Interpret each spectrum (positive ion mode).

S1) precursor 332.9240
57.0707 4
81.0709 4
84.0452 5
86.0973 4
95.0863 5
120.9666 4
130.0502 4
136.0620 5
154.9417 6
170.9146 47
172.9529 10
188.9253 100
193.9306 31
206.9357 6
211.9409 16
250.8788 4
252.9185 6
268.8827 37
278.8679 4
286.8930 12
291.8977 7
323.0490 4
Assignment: Reads as inorganic or metal-containing ion. Estimated probability 0.65. It comes off at 35 s.

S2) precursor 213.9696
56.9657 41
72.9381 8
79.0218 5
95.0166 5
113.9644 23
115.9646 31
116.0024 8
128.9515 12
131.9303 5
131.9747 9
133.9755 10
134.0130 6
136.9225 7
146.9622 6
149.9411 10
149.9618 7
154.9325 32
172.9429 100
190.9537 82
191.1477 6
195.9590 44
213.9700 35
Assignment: Reads as inorganic or metal-containing ion. Estimated probability 0.80. It comes off at 45 s.

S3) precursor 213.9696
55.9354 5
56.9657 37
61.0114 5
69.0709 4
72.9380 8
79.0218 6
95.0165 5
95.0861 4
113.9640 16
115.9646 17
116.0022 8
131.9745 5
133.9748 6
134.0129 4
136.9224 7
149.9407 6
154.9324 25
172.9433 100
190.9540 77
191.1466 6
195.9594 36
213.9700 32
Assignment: Reads as inorganic or metal-containing ion. Estimated probability 0.80. It comes off at 93 s.

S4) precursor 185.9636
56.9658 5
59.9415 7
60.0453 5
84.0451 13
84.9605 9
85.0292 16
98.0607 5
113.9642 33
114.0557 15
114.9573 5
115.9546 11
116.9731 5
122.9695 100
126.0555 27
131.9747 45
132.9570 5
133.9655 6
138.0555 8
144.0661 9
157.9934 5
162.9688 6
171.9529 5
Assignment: Reads as inorganic or metal-containing ion. Estimated probability 0.80. It comes off at 107 s.

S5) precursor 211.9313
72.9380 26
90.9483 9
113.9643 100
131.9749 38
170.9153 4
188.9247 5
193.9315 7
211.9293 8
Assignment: Reads as inorganic or metal-containing ion. Estimated probability 0.80. It comes off at 110 s.

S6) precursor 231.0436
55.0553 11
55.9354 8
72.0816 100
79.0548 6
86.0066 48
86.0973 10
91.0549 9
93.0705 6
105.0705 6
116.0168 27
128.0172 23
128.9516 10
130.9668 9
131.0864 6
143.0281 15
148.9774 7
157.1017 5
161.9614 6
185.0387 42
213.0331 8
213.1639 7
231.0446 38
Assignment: Ion C8H11N2O4S+, likely [M+H]+ of C8H10N2O4S; structure open. Class: Carboxylic acids and derivatives. Estimated probability 0.78. It comes off at 112 s.
Peak formulas, by exact mass: 55.0553 = C4H7+ (C4H4N2O4S lost) | 79.0548 = C6H7+ (C2H4N2O4S lost) | 86.0066 = C3H4NS+ (C5H7NO4 lost) | 91.0549 = C7H7+ (CH4N2O4S lost) | 93.0705 = C7H9+ (CH2N2O4S lost) | 105.0705 = C8H9+ (H2N2O4S lost) | 116.0168 = C4H6NOS+ (C4H5NO3 lost) | 128.0172 = C5H6NOS+ (C3H5NO3 lost) | 143.0281 = C5H7N2OS+ (C3H4O3 lost) | 185.0387 = C7H9N2O2S+ (CH2O2 lost) | 231.0446 = C8H11N2O4S+ (precursor)

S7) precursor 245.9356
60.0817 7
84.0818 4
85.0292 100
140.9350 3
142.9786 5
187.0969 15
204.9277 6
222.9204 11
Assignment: Unknown. It comes off at 116 s.

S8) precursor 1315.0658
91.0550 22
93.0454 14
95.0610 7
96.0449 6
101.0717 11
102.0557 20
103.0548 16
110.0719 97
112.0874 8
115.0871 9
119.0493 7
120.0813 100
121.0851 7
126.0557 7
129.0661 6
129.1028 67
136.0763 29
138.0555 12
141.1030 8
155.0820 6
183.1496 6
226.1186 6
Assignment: Fragments with one fitting formula: 141.1030 C7H13N2O+, 136.0763 C8H10NO+, 129.0661 C5H9N2O2+, 126.0557 C6H8NO2+, 120.0813 C8H10N+, 115.0871 C5H11N2O+, 112.0874 C5H10N3+, 110.0719 C5H8N3+, 103.0548 C8H7+, 102.0557 C4H8NO2+, 101.0717 C4H9N2O+, 96.0449 C5H6NO+, 95.0610 C5H7N2+, 93.0454 C5H5N2+, 91.0550 C7H7+. Often a marker: 136.0763 (tyrosine immonium), 120.0813 (phenylalanine immonium), 110.0719 (histidine immonium); isomers are possible. It comes off at 153 s.

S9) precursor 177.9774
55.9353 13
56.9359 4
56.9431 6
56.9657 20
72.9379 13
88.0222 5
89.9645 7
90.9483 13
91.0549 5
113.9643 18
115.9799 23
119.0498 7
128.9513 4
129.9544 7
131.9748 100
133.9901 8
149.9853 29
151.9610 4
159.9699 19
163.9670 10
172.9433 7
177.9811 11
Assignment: Reads as inorganic or metal-containing ion. Estimated probability 0.80. It comes off at 410 s.

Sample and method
Species: Mus musculus
Acquired on: Q Exactive Plus
This injection: health: healthy; treatment: uninfected control; material: lung tissue; method: C8 reverse phase, positive polarity, ddMS2, Q Exactive Plus; extract: methanol-water then dichloromethane-methanol; latitude and longitude as deposited: 35.19 N, 97.44 W
Project: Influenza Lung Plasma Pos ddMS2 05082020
